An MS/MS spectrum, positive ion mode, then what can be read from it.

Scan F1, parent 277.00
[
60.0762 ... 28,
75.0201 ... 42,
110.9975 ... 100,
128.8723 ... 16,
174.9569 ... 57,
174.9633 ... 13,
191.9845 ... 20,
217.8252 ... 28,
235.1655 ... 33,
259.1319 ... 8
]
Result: Likely inorganic or metal-containing ion. A better scan would help confirm this. (p = 0.78). Elutes at 641 s.

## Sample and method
Mass spectrometer: ABI Sciex 5600 TripleTOF
Run type: standard
Sample: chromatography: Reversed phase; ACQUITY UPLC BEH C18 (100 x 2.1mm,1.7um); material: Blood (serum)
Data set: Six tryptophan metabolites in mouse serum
